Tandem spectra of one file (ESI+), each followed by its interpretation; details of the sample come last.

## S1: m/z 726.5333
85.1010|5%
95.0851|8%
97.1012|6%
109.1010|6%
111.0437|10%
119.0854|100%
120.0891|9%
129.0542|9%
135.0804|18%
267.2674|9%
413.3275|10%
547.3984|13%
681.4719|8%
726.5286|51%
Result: Candidate ion formulas, none certain: C44H72NO7+ (score 0.75, explains 85%). If right, neutral C44H71NO7, [M+H]+. Under C44H72NO7+: main product ions: 681.4719 C42H65O7+, 547.3984 C33H55O6+, 267.2674 C18H35O+, 135.0804 C9H11O+, 129.0542 C6H9O3+, 119.0854 C9H11+, 111.0437 C6H7O2+, 109.1010 C8H13+, 97.1012 C7H13+, 95.0851 C7H11+, 85.1010 C6H13+. Retention 19.9 min.

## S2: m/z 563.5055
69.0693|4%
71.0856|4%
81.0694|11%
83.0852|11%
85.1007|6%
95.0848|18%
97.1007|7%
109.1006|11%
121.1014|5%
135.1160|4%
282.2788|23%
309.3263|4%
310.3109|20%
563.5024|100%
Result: Ion formula probably C36H67O4+. The call may need more than this one scan. Confidence 0.64. Retention 20.0 min.
Annotated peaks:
m/z 69.0693 C5H9+
m/z 71.0856 C5H11+
m/z 81.0694 C6H9+
m/z 83.0852 C6H11+
m/z 85.1007 C6H13+
m/z 95.0848 C7H11+
m/z 97.1007 C7H13+
m/z 109.1006 C8H13+
m/z 121.1014 C9H13+
m/z 135.1160 C10H15+
m/z 563.5024 C36H67O4+ precursor

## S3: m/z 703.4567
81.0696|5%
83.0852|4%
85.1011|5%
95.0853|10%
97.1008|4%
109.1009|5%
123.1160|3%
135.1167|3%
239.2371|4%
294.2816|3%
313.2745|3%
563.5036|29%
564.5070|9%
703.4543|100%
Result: Ion formula probably C42H64NaO7+. A better scan would help confirm this. Confidence 0.76. Retention 20.1 min.
Annotated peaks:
m/z 81.0696 C6H9+
m/z 83.0852 C6H11+
m/z 85.1011 C6H13+
m/z 95.0853 C7H11+
m/z 97.1008 C7H13+
m/z 109.1009 C8H13+
m/z 123.1160 C9H15+
m/z 135.1167 C10H15+
m/z 239.2371 C16H31O+
m/z 313.2745 C19H37O3+
m/z 703.4543 C42H64NaO7+ precursor

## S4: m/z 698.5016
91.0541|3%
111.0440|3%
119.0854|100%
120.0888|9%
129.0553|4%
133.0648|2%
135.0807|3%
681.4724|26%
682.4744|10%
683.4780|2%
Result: C42H68NO7+; most likely C42H64O7 as [M+NH4]+. No structure assigned. Confidence 0.72. Retention 20.1 min.
Annotated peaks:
m/z 119.0854 C9H11+
m/z 129.0553 C6H9O3+
m/z 681.4724 C42H65O7+ loss of NH3
Ranked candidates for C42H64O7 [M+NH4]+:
33% CCCCCCCCCCCCCCCCCC(=O)OCC(O)C1OC(c2ccc(C)c(C)c2)OC2COC(c3ccc(C)c(C)c3)OC21
67% not listed

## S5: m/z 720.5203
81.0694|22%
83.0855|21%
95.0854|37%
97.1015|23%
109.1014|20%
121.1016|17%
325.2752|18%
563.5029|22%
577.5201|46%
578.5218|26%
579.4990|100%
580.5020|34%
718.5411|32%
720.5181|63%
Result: Tentatively the lipid PE 33:1;O (C38H74NO9P, [M+H]+). Confidence 0.86. Retention 20.2 min.
Annotated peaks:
m/z 81.0694 C6H9+
m/z 83.0855 C6H11+
m/z 95.0854 C7H11+
m/z 97.1015 C7H13+
m/z 109.1014 C8H13+
m/z 121.1016 C9H13+
m/z 325.2752 C23H35N+•
m/z 563.5029 C36H67O4+ loss of C2H8NO5P
m/z 577.5201 C37H69O4+ loss of CH6NO5P
m/z 579.4990 C36H67O5+ loss of C2H8NO4P
m/z 720.5181 C38H75NO9P+ precursor

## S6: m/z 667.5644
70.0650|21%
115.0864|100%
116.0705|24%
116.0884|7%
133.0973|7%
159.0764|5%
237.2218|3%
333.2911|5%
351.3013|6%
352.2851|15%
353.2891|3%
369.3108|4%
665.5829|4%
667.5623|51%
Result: C39H75N2O6+; most likely C39H74N2O6 as [M+H]+. No structure assigned. Class: Carboxylic acids and derivatives. Confidence 0.87. Retention 22.2 min.
Annotated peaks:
m/z 70.0650 C4H8N+
m/z 115.0864 C5H11N2O+
m/z 116.0705 C5H10NO2+
m/z 133.0973 C5H13N2O2+
m/z 159.0764 C6H11N2O3+
m/z 351.3013 C21H39N2O2+
m/z 352.2851 C21H38NO3+
m/z 369.3108 C21H41N2O3+
m/z 667.5623 C39H75N2O6+ precursor
Ranked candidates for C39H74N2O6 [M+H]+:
11% CCCCCCC=CCCCCCCCC(O)CC(=O)OC(CCCCCCCCCCCCC)CC(=O)NC(CCCN)C(=O)O (in silico)
89% not listed

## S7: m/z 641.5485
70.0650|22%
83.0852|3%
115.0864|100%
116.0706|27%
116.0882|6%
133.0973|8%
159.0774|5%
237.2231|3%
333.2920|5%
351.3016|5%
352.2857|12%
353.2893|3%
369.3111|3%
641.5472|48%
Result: C37H73N2O6+; most likely C37H72N2O6 as [M+H]+. No structure assigned. Class: Carboxylic acids and derivatives. Confidence 0.84. Retention 22.2 min.
Annotated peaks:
m/z 70.0650 C4H8N+
m/z 115.0864 C5H11N2O+
m/z 116.0706 C5H10NO2+
m/z 133.0973 C5H13N2O2+
m/z 351.3016 C21H39N2O2+
m/z 352.2857 C24H36N2+•
m/z 641.5472 C37H73N2O6+ precursor

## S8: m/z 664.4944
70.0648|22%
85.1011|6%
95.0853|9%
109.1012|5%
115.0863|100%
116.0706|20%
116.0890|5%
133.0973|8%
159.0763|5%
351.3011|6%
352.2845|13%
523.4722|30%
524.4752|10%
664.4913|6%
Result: Composition C35H71NO8P+; not identified further. Some main peaks are unassigned, so the spectrum may be mixed. Retention 22.2 min.

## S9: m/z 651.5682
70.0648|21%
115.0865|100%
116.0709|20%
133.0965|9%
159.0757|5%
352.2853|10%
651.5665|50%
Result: [M+H]+ of C39H74N2O5; a weak lead is CCCCCCCCC=CCCCCCCCCCCCC(=O)OC(CCCCC)CCCCCC(=O)NC(CCCN)C(=O)O or something close to it. Class: Carboxylic acids and derivatives. Confidence 0.53. Retention 22.3 min.
Annotated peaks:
m/z 70.0648 C4H8N+
m/z 115.0865 C5H11N2O+
m/z 116.0709 C5H10NO2+
m/z 133.0965 C5H13N2O2+
m/z 159.0757 C6H11N2O3+
m/z 352.2853 C21H38NO3+
m/z 651.5665 C39H75N2O5+ precursor

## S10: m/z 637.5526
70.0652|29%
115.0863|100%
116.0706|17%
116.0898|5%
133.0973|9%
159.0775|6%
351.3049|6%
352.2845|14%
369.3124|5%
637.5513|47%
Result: C38H73N2O5+; most likely C38H72N2O5 as [M+H]+. No structure assigned. Class: Carboxylic acids and derivatives. Confidence 0.94. Retention 22.4 min.
Annotated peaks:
m/z 70.0652 C4H8N+
m/z 115.0863 C5H11N2O+
m/z 116.0706 C5H10NO2+
m/z 133.0973 C5H13N2O2+
m/z 352.2845 C21H38NO3+
m/z 637.5513 C38H73N2O5+ precursor
Ranked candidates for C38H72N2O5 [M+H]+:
12% CCCCCCCCC=CCCCCCCCC(=O)OC(CCCCCCC)CCCCCCC(=O)NC(CCCN)C(=O)O
4% CCCCCCC=CCCCCCCCC(=O)OC(CCCCCCCC)CCCCCCCC(=O)NC(CCCN)C(=O)O
4% CCCCCCCCC=CCCCCCCCC(=O)OC(CCCCCCCCCCCC)CC(=O)NC(CCCN)C(=O)O (in silico)
3% CCCCCCCCC=CCCCCCCCCCC(=O)OC(CCCCCC)CCCCCC(=O)NC(CCCN)C(=O)O
77% not listed

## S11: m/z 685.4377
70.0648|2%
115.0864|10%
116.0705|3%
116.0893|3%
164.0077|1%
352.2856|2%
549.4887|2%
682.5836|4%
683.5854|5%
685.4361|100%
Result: Low-mass fragments fit 116.0705 C5H10NO2+, 115.0864 C5H11N2O+, 70.0648 C4H8N+. Possible markers: 70.0648 (proline immonium). Retention 22.5 min.

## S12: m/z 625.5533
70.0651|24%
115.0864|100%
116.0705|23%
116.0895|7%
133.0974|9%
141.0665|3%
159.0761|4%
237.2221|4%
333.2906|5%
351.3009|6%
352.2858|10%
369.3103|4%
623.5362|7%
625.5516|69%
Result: [M+H]+ of C37H72N2O5; a weak lead is CCCCCCCCCCCCCCCC(=O)OC(CCCCCCCCCCCCC)CC(=O)NC(CCCN)C(=O)O or something close to it. Class: Carboxylic acids and derivatives. Confidence 0.52. Retention 22.5 min.
Annotated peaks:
m/z 70.0651 C4H8N+
m/z 115.0864 C5H11N2O+
m/z 116.0705 C5H10NO2+
m/z 133.0974 C5H13N2O2+
m/z 333.2906 C21H37N2O+
m/z 351.3009 C21H39N2O2+
m/z 625.5516 C37H73N2O5+ precursor
Ranked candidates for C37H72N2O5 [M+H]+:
42% CCCCCCCCCCCCCCCC(=O)OC(CCCCCCCCCCCCC)CC(=O)NC(CCCN)C(=O)O
4% CCCCCCCCCCCCCCCC(=O)OC(CCCCCCCC)CCCCCCC(=O)NC(CCCN)C(=O)O
54% not listed

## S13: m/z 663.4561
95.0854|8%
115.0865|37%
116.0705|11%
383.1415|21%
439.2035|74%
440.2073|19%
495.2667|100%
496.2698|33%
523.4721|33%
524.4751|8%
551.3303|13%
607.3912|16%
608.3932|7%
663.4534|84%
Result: Likely Tris(2,4-di-tert-butylphenyl)phosphate, CC(C)(C)c1ccc(OP(=O)(Oc2ccc(C(C)(C)C)cc2C(C)(C)C)Oc2ccc(C(C)(C)C)cc2C(C)(C)C)c(C(C)(C)C)c1 or a close isomer (C42H63O4P, [M+H]+). Class: Organic phosphoric acids and derivatives. Confidence 0.72. Retention 22.5 min.
Annotated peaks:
m/z 95.0854 C7H11+
m/z 383.1415 C22H24O4P+
m/z 439.2035 C26H32O4P+
m/z 495.2667 C30H40O4P+ loss of C12H24
m/z 607.3912 C38H56O4P+ loss of C4H8
m/z 663.4534 C42H64O4P+ precursor
Ranked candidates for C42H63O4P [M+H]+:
25% Tris(2,4-di-tert-butylphenyl)phosphate, CC(C)(C)c1ccc(OP(=O)(Oc2ccc(C(C)(C)C)cc2C(C)(C)C)Oc2ccc(C(C)(C)C)cc2C(C)(C)C)c(C(C)(C)C)c1
4% tris(2,5-ditert-butylphenyl) phosphate, CC(C)(C)c1ccc(C(C)(C)C)c(OP(=O)(Oc2cc(C(C)(C)C)ccc2C(C)(C)C)Oc2cc(C(C)(C)C)ccc2C(C)(C)C)c1
4% tris(3,5-ditert-butylphenyl) phosphate, CC(C)(C)c1cc(OP(=O)(Oc2cc(C(C)(C)C)cc(C(C)(C)C)c2)Oc2cc(C(C)(C)C)cc(C(C)(C)C)c2)cc(C(C)(C)C)c1
3% tris(3,4-ditert-butylphenyl) phosphate, CC(C)(C)c1ccc(OP(=O)(Oc2ccc(C(C)(C)C)c(C(C)(C)C)c2)Oc2ccc(C(C)(C)C)c(C(C)(C)C)c2)cc1C(C)(C)C
64% not listed

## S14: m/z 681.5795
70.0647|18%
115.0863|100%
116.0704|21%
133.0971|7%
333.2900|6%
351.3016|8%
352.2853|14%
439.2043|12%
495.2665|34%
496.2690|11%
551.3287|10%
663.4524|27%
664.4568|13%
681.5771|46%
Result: C40H77N2O6+; most likely C40H76N2O6 as [M+H]+. No structure assigned. Class: Carboxylic acids and derivatives. Confidence 0.90. Retention 22.5 min.
Annotated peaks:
m/z 70.0647 C4H8N+
m/z 115.0863 C5H11N2O+
m/z 116.0704 C5H10NO2+
m/z 133.0971 C5H13N2O2+
m/z 333.2900 C21H37N2O+
m/z 351.3016 C21H39N2O2+
m/z 352.2853 C21H38NO3+
m/z 681.5771 C40H77N2O6+ precursor
Ranked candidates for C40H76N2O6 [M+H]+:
44% CCCCCCCCCCCCCC(CC(=O)NC(CCCN)C(=O)O)OC(=O)CC(O)CCCCCCCC1CC1CCCCCC
25% CCCCCCCCCCCCCC(CC(=O)NC(CCCN)C(=O)O)OC(=O)C(O)CCCCCCCCC1CC1CCCCCC
31% not listed

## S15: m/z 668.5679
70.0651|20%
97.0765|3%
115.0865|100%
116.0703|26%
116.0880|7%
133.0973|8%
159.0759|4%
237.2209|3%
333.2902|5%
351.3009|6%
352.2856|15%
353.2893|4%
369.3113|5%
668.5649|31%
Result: C39H75N2O6+; most likely C39H74N2O6 as [M+H]+. No structure assigned. Class: Carboxylic acids and derivatives. The selected precursor is its M+1 isotope peak. Confidence 0.81. Retention 22.5 min.

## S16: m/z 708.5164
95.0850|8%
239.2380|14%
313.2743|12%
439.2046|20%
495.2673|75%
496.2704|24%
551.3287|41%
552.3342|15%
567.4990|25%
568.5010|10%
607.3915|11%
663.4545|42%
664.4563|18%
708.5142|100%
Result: Ion formula probably C37H75NO9P+. A better scan would help confirm this. Retention 22.7 min.

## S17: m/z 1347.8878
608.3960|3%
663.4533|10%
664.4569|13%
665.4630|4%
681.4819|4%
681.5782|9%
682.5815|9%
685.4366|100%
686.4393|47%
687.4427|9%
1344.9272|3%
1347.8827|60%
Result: Composition C84H126NaO8P2+; not identified further. Another ion of the same compound would help confirm this. Some main peaks are unassigned, so the spectrum may be mixed. Retention 22.7 min.

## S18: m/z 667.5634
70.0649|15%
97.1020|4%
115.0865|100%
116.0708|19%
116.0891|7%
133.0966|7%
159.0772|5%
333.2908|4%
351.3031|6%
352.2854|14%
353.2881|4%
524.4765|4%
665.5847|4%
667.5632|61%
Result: C39H75N2O6+; most likely C39H74N2O6 as [M+H]+. No structure assigned. Class: Carboxylic acids and derivatives. Confidence 0.88. Retention 22.8 min.
Annotated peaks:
m/z 70.0649 C4H8N+
m/z 115.0865 C5H11N2O+
m/z 116.0708 C5H10NO2+
m/z 133.0966 C5H13N2O2+
m/z 159.0772 C6H11N2O3+
m/z 351.3031 C26H39+
m/z 352.2854 C21H38NO3+
m/z 667.5632 C39H75N2O6+ precursor
Ranked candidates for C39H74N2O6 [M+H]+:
11% CCCCCCC=CCCCCCCCC(O)CC(=O)OC(CCCCCCCCCCCCC)CC(=O)NC(CCCN)C(=O)O (in silico)
89% not listed

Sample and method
Source: Burkholderia
MS platform: impact
Sample metadata: genotype: wild type; medium: LB; extract: ethyl acetate; strain: Burkholderia cenocepacia J2315
Study: Burkholderia trimethoprim LB
Accession: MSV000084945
